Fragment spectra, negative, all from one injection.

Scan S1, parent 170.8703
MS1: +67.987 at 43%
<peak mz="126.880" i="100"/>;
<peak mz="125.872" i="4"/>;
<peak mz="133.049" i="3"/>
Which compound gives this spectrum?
Likely inorganic or metal-containing ion. A better scan would help confirm this. (p = 0.78). It comes off at 2.3 min. CE 57.

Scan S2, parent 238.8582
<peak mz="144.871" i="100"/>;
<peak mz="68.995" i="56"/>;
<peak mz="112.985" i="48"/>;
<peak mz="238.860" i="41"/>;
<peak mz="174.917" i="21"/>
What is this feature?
Likely inorganic or metal-containing ion. (p = 0.80). It comes off at 2.3 min. CE 57.

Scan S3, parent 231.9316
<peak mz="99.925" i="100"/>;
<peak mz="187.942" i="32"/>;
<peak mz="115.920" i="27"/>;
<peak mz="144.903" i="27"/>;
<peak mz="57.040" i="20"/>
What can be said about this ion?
Likely inorganic or metal-containing ion. (p = 0.65). It comes off at 2.3 min. CE 57.

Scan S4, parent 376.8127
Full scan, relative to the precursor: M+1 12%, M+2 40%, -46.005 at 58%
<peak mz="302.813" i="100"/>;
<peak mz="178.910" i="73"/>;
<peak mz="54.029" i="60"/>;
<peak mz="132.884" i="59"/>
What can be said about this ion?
Likely inorganic or metal-containing ion. (p = 0.65). It comes off at 2.3 min. CE 57.

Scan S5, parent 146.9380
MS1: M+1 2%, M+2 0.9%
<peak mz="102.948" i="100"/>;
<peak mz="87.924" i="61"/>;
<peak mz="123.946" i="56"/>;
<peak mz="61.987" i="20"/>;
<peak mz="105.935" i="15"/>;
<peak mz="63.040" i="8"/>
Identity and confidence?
Likely inorganic or metal-containing ion. (p = 0.80). It comes off at 2.3 min. CE 57.

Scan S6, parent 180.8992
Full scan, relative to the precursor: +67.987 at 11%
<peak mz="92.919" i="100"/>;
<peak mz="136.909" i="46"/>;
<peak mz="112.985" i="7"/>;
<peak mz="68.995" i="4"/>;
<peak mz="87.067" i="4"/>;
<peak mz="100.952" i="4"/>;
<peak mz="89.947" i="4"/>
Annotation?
Likely inorganic or metal-containing ion. A better scan would help confirm this. (p = 0.71). It comes off at 2.3 min. CE 57.

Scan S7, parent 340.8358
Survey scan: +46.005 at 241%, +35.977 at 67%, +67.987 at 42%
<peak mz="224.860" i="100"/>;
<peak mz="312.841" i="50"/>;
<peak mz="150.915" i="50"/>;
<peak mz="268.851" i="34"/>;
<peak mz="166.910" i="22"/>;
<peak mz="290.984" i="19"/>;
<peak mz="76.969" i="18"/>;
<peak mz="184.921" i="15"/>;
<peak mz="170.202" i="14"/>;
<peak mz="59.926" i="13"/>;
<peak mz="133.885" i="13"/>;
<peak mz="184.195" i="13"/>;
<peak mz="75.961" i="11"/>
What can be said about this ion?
Likely inorganic or metal-containing ion. (p = 0.80). It comes off at 2.3 min. CE 57.

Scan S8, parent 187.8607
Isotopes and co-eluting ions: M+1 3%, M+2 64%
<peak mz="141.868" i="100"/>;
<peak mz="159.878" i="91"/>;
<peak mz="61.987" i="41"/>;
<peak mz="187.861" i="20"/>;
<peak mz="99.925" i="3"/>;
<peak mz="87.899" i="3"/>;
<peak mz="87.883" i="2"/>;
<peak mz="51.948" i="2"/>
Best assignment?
Likely inorganic or metal-containing ion. (p = 0.80). It comes off at 2.3 min. CE 57.

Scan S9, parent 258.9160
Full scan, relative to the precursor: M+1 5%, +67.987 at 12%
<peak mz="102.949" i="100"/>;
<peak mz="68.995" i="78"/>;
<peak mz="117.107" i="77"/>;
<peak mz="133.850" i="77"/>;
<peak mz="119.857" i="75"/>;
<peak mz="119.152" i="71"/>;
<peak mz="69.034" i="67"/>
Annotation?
Likely inorganic or metal-containing ion. A better scan would help confirm this. (p = 0.78). It comes off at 2.3 min. CE 57.

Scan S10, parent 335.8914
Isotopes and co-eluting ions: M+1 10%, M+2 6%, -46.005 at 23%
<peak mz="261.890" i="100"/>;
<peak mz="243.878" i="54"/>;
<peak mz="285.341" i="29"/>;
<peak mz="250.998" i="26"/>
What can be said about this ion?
Likely inorganic or metal-containing ion. (p = 0.65). It comes off at 2.3 min. CE 57.

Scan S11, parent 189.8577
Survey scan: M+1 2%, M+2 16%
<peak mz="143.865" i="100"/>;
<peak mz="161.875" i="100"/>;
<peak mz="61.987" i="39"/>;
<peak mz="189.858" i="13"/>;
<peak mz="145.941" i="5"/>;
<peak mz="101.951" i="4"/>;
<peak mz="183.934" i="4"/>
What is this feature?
Likely inorganic or metal-containing ion. A better scan would help confirm this. (p = 0.78). It comes off at 2.3 min. CE 57.

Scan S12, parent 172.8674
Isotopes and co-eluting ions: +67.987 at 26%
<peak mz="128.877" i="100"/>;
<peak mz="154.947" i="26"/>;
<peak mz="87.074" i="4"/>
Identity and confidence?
Likely inorganic or metal-containing ion. A better scan would help confirm this. (p = 0.78). It comes off at 2.3 min. CE 57.

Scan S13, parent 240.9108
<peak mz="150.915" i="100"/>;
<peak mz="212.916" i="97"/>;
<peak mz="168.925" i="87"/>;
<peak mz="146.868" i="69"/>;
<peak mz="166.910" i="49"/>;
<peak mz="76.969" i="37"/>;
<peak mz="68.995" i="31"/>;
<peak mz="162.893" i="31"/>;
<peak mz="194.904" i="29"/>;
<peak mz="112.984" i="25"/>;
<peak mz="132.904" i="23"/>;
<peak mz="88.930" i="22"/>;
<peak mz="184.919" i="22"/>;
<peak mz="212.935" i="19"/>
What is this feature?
Likely inorganic or metal-containing ion. (p = 0.80). It comes off at 2.3 min. CE 57.

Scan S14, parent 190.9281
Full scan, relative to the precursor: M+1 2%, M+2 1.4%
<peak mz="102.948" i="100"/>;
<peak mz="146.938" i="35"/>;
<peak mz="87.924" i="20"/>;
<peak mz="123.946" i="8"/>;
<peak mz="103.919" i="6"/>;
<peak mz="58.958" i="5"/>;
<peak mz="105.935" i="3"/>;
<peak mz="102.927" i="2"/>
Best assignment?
Likely inorganic or metal-containing ion. (p = 0.80). It comes off at 2.3 min. CE 57.

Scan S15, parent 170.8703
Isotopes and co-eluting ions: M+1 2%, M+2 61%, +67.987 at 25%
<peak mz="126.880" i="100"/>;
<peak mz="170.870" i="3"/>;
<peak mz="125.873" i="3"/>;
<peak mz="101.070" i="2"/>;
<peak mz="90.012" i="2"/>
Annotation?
Likely inorganic or metal-containing ion. (p = 0.65). It comes off at 2.4 min. CE 57.

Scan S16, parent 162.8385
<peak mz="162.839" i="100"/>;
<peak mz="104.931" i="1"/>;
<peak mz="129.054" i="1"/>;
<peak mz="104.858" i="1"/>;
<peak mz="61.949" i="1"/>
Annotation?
Likely inorganic or metal-containing ion. (p = 0.65). It comes off at 2.4 min. CE 57.

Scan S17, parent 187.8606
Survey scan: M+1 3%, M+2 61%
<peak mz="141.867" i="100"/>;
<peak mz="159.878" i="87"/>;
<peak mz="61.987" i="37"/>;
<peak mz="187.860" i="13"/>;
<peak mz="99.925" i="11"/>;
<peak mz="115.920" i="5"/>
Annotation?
Likely inorganic or metal-containing ion. (p = 0.80). It comes off at 2.4 min. CE 57.

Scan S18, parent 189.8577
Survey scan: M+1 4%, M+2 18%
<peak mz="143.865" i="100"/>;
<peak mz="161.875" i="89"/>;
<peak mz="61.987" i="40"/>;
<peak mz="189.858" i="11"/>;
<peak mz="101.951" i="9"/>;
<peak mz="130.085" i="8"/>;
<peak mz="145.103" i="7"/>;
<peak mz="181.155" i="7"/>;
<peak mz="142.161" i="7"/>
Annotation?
Likely inorganic or metal-containing ion. A better scan would help confirm this. (p = 0.78). It comes off at 2.4 min. CE 57.

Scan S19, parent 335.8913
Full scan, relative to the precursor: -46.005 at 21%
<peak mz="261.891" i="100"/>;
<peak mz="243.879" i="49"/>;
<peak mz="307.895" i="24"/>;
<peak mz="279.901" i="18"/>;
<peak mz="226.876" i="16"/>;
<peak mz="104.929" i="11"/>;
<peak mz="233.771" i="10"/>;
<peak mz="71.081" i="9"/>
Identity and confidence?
Likely inorganic or metal-containing ion. (p = 0.80). It comes off at 2.4 min. CE 57.

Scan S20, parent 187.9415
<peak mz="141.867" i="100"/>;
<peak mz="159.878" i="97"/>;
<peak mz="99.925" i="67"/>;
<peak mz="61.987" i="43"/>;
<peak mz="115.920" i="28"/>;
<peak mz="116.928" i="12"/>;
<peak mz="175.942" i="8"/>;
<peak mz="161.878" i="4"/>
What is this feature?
Likely inorganic or metal-containing ion. (p = 0.80) The spectrum may be mixed. It comes off at 2.4 min. CE 57.

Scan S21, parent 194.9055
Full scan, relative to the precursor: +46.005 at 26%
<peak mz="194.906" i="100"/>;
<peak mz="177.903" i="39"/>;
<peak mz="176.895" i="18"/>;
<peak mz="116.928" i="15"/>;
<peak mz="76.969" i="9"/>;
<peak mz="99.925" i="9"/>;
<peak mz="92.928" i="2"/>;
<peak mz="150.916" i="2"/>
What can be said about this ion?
Likely inorganic or metal-containing ion. (p = 0.80). It comes off at 2.4 min. CE 57.

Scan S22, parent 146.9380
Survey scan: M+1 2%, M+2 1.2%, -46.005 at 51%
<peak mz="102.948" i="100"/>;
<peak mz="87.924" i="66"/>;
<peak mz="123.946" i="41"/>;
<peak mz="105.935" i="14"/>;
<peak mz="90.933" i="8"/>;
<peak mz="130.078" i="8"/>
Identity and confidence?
Likely inorganic or metal-containing ion. (p = 0.80). It comes off at 2.4 min. CE 57.

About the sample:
Instrument: Thermo Q Exactive HF hybrid Orbitrap
Sample: run type: blank
Data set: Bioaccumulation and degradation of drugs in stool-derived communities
